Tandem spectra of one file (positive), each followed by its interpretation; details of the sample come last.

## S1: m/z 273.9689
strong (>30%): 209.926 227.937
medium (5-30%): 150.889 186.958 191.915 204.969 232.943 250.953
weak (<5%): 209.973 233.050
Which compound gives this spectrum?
Likely inorganic or metal-containing ion. Elutes at 48 s.

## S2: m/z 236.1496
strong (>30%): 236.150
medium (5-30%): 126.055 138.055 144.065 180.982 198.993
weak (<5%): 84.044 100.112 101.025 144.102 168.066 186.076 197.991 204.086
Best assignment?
Best ion formula, uncertain: C10H22NO5+. Another ion of the same compound would help confirm this. Elutes at 49 s.

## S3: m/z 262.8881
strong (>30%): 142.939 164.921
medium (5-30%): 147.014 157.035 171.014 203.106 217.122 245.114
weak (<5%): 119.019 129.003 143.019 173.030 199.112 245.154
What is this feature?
Likely inorganic or metal-containing ion. A better scan would help confirm this. Elutes at 52 s.

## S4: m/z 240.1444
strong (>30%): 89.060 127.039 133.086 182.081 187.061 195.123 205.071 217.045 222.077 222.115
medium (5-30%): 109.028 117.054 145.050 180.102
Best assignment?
Best ion formula, uncertain: C9H22NO6+. The call may need more than this one scan. Elutes at 52 s.

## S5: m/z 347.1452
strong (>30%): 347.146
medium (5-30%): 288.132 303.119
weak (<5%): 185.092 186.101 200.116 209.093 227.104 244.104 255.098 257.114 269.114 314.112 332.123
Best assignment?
Fragment formulas: 303.119 C12H19N2O7+, 269.114 C12H17N2O5+, 209.093 C10H13N2O3+, 185.092 C8H13N2O3+. Tentatively Porphyra-334, COC1=C(NC(C(=O)O)C(C)O)CC(O)(CO)CC1=NCC(=O)O or a related isomer (C14H22N2O8, [M+H]+). Elutes at 53 s.
Ranked candidates for C14H22N2O8 [M+H]+: 0.31 Porphyra-334, COC1=C(NC(C(=O)O)C(C)O)CC(O)(CO)CC1=NCC(=O)O | 0.69 other

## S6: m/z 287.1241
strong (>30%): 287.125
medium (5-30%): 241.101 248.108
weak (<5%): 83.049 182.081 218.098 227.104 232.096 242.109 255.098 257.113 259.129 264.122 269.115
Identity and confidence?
Best ion formula, uncertain: C12H19N2O6+. Another ion of the same compound would help confirm this. Elutes at 53 s.

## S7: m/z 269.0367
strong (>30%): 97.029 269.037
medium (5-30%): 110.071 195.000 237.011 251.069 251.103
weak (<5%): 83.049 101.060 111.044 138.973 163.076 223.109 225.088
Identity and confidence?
Ranked ion formulas (unconfirmed): C16H10ClO2+ 0.80. Mass differences fit CH4O to 237.011. Elutes at 54 s.

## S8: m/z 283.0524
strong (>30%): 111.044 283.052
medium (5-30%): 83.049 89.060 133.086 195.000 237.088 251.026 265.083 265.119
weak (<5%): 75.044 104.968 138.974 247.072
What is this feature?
Ranked ion formulas (unconfirmed): C17H12ClO2+ 0.16. Low-mass fragments fit 89.060 C4H9O2+, 83.049 C5H7O+. Elutes at 56 s.

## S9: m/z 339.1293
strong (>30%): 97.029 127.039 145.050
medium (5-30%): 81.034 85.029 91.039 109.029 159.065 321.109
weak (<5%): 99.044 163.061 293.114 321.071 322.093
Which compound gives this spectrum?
Best ion formula, uncertain: C13H23O10+. Elutes at 57 s.
Ranked candidates for C13H22O10 [M+H]+: 0.04 COC1C(O)OC2COC1C2OC1OC(CO)C(O)C(O)C1O | 0.04 COC1OC2COC(C1O)C2OC1OC(CO)C(O)C(O)C1O | 0.03 OCC1OC(OC2C3CCOC(O3)C(O)C2O)C(O)C(O)C1O | 0.89 other

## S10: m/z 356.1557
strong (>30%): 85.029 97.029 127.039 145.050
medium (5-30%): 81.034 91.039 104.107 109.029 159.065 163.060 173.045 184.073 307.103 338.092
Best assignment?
Fragment formulas: 145.050 C6H9O4+, 127.039 C6H7O3+. Best ion formula, uncertain: C13H26NO10+. Elutes at 57 s.
Ranked candidates for C13H22O10 [M+NH4]+: 0.13 COC1OC2COC(C1O)C2OC1OC(CO)C(O)C(O)C1O | 0.09 COC1OC(CO)C(O)C(OC2OC3COC(C3O)C2O)C1O | 0.03 COC1OC(COC2OC3COC(C3O)C2O)C(O)C(O)C1O | 0.03 COC1C(CO)OC(OC2C3COC(O3)C(O)C2O)C(O)C1O | 0.72 other

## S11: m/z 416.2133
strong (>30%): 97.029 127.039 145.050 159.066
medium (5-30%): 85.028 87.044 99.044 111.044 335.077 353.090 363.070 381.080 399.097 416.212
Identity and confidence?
Low-mass fragments fit 159.066 C7H11O4+, 145.050 C6H9O4+, 127.039 C6H7O3+, 111.044 C6H7O2+, 99.044 C5H7O2+, 97.029 C5H5O2+, 87.044 C4H7O2+, 85.028 C4H5O2+. Elutes at 58 s.

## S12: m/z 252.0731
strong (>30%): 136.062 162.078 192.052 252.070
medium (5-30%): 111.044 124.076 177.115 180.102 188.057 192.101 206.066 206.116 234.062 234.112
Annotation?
Tentatively 2-(9H-purin-6-ylamino)butanedioic acid, O=C(O)CC(Nc1ncnc2[nH]cnc12)C(=O)O (C9H9N5O4, [M+H]+). Elutes at 58 s.
Ranked candidates for C9H9N5O4 [M+H]+: 0.69 2-(9H-purin-6-ylamino)butanedioic acid, O=C(O)CC(Nc1ncnc2[nH]cnc12)C(=O)O | 0.31 other

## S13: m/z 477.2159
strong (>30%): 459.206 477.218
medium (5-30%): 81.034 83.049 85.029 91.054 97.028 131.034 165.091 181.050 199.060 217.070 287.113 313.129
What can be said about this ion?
Ranked ion formulas (unconfirmed): C22H37O9S+ 0.18. Mass differences fit H2O to 459.206. Low-mass fragments fit 131.034 C5H7O4+, 97.028 C5H5O2+, 91.054 C7H7+, 85.029 C4H5O2+, 83.049 C5H7O+, 81.034 C5H5O+. Elutes at 59 s.

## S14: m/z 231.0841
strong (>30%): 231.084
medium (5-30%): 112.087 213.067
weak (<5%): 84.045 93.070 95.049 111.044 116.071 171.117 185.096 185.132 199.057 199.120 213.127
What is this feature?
Mass differences fit CH4O to 199.057. Low-mass fragments fit 171.117 C13H15+, 112.087 C5H10N3+, 95.049 C6H7O+, 93.070 C7H9+, 84.045 C4H6NO+. Elutes at 60 s.

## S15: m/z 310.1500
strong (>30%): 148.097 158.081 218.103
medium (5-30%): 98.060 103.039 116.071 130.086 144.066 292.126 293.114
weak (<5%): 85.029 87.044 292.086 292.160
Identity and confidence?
Assigned ions: 218.103 C9H16NO5+, 158.081 C7H12NO3+, 148.097 C6H14NO3+, 103.039 C4H7O3+. Ion C12H24NO8+, likely [M+H]+ of C12H23NO8; structure open. Elutes at 62 s.
Ranked candidates for C12H23NO8 [M+H]+: 0.07 COC1OC(CC2(CO)NCC(O)C2O)C(O)C(O)C1O | 0.05 COC1OC(CN2CC(O)C(O)C2CO)C(O)C(O)C1O | 0.88 other

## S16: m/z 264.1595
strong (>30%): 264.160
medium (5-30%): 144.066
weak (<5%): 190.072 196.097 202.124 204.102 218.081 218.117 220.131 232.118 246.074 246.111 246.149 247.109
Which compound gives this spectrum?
Assigned ions: 246.149 C15H20NO2+, 218.117 C13H16NO2+, 204.102 C12H14NO2+, 202.124 C13H16NO+, 196.097 C10H14NO3+, 144.066 C6H10NO3+. Best ion formula, uncertain: C15H22NO3+. Elutes at 65 s.

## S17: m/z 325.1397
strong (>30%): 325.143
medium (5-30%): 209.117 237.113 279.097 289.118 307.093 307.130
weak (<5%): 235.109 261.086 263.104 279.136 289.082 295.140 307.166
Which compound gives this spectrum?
Mass differences fit H2O to 307.130, 2 H2O to 289.118, C2H6O to 279.097. Elutes at 70 s.

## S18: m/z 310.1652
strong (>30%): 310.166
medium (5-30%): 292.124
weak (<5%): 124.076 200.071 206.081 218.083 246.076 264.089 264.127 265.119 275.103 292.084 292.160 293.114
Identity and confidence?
Best ion formula, uncertain: C16H24NO5+. Another ion of the same compound would help confirm this. Elutes at 74 s.

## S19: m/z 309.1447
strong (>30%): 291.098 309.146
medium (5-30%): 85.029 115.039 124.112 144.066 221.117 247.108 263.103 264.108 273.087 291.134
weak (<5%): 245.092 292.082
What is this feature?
Best ion formula, uncertain: C15H21N2O5+. May be an in-source fragment. Elutes at 78 s.

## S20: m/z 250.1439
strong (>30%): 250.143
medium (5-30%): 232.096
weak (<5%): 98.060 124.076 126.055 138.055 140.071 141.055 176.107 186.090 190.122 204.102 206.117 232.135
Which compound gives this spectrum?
Fragments: 206.117 C12H16NO2+, 204.102 C12H14NO2+, 126.055 C6H8NO2+, 124.076 C7H10NO+. Composition C14H20NO3+; not identified further. Elutes at 80 s.

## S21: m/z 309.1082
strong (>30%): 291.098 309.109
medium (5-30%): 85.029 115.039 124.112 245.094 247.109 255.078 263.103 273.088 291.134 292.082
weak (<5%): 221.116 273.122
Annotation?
Ion C14H17N2O6+, likely [M+H]+ of C14H16N2O6; structure open. Elutes at 86 s.
Ranked candidates for C14H16N2O6 [M+H]+: 0.10 Indicaxanthin, O=C([O-])C1=CC(=CC=[N+]2CCCC2C(=O)O)CC(C(=O)O)N1 | 0.90 other

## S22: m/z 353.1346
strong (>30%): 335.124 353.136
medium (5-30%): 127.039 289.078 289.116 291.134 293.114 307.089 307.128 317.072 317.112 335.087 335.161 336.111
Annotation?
Best ion formula, uncertain: C16H21N2O7+. Elutes at 87 s.

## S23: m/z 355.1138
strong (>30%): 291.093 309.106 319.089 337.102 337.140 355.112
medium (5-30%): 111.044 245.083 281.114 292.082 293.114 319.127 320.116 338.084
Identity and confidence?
Best ion formula, uncertain: C15H19N2O8+. A better scan would help confirm this. Elutes at 96 s.

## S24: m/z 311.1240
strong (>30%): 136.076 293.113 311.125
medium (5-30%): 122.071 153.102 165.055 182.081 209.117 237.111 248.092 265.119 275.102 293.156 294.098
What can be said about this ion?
Ion C14H19N2O6+, likely [M+H]+ of C14H18N2O6; structure open. Elutes at 110 s.

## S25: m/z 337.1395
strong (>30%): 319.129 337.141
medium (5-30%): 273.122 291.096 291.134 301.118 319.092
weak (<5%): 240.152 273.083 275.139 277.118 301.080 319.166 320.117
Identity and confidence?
Peaks explained: 319.129 C16H19N2O5+, 301.118 C16H17N2O4+, 291.134 C15H19N2O4+, 277.118 C14H17N2O4+. Best ion formula, uncertain: C16H21N2O6+. Elutes at 114 s.

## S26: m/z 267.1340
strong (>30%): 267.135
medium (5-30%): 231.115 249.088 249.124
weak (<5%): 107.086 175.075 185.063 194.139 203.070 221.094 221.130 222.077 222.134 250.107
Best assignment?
Fragments: 250.107 C13H16NO4+, 249.124 C13H17N2O3+, 203.070 C12H11O3+. Best ion formula, uncertain: C13H19N2O4+. Elutes at 119 s.

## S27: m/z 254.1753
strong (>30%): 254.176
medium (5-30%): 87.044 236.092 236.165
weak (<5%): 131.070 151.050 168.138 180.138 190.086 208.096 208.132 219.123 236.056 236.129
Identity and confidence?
Best ion formula, uncertain: C14H24NO3+. Elutes at 125 s.

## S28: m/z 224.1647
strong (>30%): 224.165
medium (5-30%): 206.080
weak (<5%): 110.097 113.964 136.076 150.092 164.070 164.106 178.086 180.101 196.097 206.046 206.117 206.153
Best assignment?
Assigned ions: 206.153 C13H20NO+, 110.097 C7H12N+. Best ion formula, uncertain: C13H22NO2+. Elutes at 125 s.

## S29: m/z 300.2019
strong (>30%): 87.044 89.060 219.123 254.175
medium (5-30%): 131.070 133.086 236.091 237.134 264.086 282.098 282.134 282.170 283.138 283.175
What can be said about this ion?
Tentatively Hexaethylene glycol, OCCOCCOCCOCCOCCOCCO (C12H26O7, [M+NH4]+). A better scan would help confirm this. Elutes at 133 s.
Ranked candidates for C12H26O7 [M+NH4]+: 0.57 Hexaethylene glycol, OCCOCCOCCOCCOCCOCCO | 0.43 other

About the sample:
Source given for the study: environmental samples
Instrument: Q Exactive
Study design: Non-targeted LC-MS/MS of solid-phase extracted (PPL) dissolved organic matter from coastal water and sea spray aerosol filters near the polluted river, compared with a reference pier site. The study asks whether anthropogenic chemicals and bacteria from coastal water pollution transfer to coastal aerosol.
Run details: material: coastal water dissolved organic matter (PPL extract)
Project: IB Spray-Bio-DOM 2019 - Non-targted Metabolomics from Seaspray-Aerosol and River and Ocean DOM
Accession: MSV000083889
